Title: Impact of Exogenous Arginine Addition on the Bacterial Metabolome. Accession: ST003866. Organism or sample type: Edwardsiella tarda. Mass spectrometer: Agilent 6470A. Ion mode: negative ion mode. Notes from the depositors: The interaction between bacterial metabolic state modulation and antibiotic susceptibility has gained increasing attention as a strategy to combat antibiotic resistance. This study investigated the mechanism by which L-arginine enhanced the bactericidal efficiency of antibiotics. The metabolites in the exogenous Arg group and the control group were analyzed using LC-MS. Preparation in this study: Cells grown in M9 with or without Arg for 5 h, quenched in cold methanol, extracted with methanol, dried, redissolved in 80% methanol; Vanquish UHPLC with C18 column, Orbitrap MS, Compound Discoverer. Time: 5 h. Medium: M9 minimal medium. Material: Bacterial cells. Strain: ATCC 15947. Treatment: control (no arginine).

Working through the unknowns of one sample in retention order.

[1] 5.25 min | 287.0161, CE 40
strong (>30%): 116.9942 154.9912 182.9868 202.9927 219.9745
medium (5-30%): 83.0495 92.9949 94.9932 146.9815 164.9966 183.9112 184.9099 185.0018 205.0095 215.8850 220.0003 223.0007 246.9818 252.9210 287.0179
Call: Best ion formula, uncertain: C7H6F7O4-. Another ion of the same compound would help confirm this. Confidence 0.83. The spectrum may be mixed.
Assigned peaks: 92.9949: C3F3- | 116.9942: C5F3- | 185.0018: C6H2F5O- | 205.0095: C6H3F6O- (CH3FO3 lost) | 223.0007: C6H2F7O- (CH2O2 + H2O lost) | 246.9818: C4H2F7O4- (C3H4 lost) | 287.0179: C7H6F7O4- precursor

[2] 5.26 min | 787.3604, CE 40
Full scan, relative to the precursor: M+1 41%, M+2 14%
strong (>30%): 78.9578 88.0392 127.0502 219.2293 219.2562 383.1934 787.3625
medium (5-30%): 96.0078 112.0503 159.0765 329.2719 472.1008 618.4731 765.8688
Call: No formula scored well. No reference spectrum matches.

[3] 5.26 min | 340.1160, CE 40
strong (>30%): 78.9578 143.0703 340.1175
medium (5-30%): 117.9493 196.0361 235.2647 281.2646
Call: Ranked ion formulas (unconfirmed): C12H23NO8P- (63% of fragment height). Under C12H23NO8P-: fragment formulas: 196.0361 C5H11NO5P-, 143.0703 C7H11O3-, 78.9578 O3P-. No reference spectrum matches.

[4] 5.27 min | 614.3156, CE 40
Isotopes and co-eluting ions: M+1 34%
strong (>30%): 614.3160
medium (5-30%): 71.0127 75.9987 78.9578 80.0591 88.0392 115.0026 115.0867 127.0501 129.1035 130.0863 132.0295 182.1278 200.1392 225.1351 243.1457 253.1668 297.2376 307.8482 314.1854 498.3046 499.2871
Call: [M-H]- of C26H45N7O10; a weak lead is CC(C)CC(NC(=O)C(C)NC(=O)C(C)NC(=O)C(CCC(N)=O)NC(=O)C(N)C(C)C)C(=O)NC(CC(=O)O)C(=O)O or something close to it. Confidence 0.54.
Assigned peaks: 71.0127: C3H3O2- | 88.0392: C3H6NO2- | 115.0026: C4H3O4- | 115.0867: C5H11N2O- | 127.0501: C5H7N2O2- | 129.1035: C6H13N2O- | 130.0863: C6H12NO2- | 132.0295: C4H6NO4- | 200.1392: C9H18N3O2- | 243.1457: C10H19N4O3- | 253.1668: C12H21N4O2- | 297.2376: C14H29N6O- | 314.1854: C18H24N3O2- | 499.2871: C22H39N6O7- | 614.3160: C26H44N7O10- precursor

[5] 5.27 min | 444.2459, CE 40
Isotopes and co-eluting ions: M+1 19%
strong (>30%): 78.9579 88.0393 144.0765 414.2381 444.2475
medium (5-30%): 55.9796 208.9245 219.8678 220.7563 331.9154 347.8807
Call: No formula scored well. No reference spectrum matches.

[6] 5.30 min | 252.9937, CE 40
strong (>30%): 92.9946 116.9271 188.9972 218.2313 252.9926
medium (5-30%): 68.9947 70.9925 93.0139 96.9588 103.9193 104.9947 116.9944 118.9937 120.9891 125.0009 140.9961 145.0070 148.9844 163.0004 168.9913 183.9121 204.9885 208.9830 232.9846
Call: The ion is C6H3F6O4-. The spectrum may be mixed.

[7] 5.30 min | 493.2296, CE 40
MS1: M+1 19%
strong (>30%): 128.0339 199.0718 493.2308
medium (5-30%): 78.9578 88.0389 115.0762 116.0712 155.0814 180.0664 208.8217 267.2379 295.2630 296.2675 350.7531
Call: Ranked ion formulas (unconfirmed): C21H38N2O9P- (80% of fragment height). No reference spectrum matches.

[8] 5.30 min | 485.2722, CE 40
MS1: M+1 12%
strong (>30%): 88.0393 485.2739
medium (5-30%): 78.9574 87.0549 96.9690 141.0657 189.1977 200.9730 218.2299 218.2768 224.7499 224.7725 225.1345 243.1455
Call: No formula scored well. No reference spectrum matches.

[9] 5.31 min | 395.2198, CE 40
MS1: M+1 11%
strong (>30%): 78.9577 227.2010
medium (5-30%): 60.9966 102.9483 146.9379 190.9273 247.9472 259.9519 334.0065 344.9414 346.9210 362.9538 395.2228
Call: Ion C18H36O7P-, likely [M-H]- of C18H37O7P; structure open. Likely class: Glycerophospholipids. A better scan would help confirm this. Confidence 0.71.
Structure candidates for C18H37O7P [M-H]-, most likely first: (2-methoxy-3-phosphonooxypropyl) tetradecanoate, CCCCCCCCCCCCCC(=O)OCC(COP(=O)(O)O)OC (0.19) | CCCCCCCCCCCCCC(=O)OCC(O)COP(=O)(O)OC (in silico) (0.05) | something else (0.76)
Assigned peaks: 78.9577: O3P- | 227.2010: C14H27O2- | 395.2228: C18H36O7P- precursor

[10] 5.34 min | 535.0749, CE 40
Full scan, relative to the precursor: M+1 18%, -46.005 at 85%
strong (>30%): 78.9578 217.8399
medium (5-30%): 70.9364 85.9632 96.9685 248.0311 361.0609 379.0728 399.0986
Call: Reads as inorganic or metal-containing ion. Confidence 0.65.

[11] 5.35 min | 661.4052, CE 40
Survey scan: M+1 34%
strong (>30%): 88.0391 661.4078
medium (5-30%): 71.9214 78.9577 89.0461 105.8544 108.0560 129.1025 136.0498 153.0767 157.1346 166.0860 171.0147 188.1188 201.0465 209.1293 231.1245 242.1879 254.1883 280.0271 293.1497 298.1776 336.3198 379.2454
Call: No formula scored well. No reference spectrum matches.

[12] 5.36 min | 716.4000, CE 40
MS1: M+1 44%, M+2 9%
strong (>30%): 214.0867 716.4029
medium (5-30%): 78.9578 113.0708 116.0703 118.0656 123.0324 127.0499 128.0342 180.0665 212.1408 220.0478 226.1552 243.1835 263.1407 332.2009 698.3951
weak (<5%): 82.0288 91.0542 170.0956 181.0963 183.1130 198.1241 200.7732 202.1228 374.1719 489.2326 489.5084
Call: No formula scored well. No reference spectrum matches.

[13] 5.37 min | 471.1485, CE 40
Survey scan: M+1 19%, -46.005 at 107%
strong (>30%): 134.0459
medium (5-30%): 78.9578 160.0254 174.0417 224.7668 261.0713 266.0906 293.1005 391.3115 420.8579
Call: Best ion formula, uncertain: C20H24N4NaO8-. Another ion of the same compound would help confirm this. Confidence 0.78.
Assigned peaks: 134.0459: C4H8NO4- | 160.0254: C5H6NO5-

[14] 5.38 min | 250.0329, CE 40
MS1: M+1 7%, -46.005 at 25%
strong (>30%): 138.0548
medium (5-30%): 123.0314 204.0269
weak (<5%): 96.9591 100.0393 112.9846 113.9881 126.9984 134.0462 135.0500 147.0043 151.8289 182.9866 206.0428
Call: Best ion formula, uncertain: C9H9NNaO6-. Another ion of the same compound would help confirm this. Confidence 0.86.
Assigned peaks: 112.9846: C2H2NaO4- | 123.0314: C6H5NO2-• | 138.0548: C7H8NO2- | 204.0269: C8H7NNaO4- (CH2O2 lost) | 206.0428: C8H9NNaO4- (CO2 lost)

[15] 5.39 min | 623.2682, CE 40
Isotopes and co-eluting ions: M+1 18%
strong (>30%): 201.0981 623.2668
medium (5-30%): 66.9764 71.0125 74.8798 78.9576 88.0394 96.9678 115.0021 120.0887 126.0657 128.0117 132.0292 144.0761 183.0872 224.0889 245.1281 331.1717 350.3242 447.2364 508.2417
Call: Neutral losses: C6H8O6 to 447.2364. No formula scored well. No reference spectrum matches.

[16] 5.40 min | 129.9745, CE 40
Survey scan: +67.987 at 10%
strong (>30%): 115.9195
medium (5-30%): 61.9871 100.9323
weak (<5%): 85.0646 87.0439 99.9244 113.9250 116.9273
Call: Reads as inorganic or metal-containing ion. Confidence 0.80.

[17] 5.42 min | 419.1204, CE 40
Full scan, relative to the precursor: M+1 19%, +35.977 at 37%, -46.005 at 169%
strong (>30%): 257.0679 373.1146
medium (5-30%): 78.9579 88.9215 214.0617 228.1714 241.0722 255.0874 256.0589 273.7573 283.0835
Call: Best ion formula, uncertain: C18H19N4O8-. Another ion of the same compound would help confirm this. Confidence 0.90.
Assigned peaks: 214.0617: C11H8N3O2- | 257.0679: C12H9N4O3- | 283.0835: C14H11N4O3- | 373.1146: C17H17N4O6- (CH2O2 lost)

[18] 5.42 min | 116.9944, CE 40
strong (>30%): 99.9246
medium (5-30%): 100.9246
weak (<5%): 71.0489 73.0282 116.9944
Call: Reads as inorganic or metal-containing ion. Confidence 0.65. The spectrum may be mixed.

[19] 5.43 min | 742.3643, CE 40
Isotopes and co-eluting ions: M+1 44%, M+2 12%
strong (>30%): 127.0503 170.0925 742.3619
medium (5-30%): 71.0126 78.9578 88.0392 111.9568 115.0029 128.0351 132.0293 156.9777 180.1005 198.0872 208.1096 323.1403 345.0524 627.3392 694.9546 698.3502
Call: No formula scored well. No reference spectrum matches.
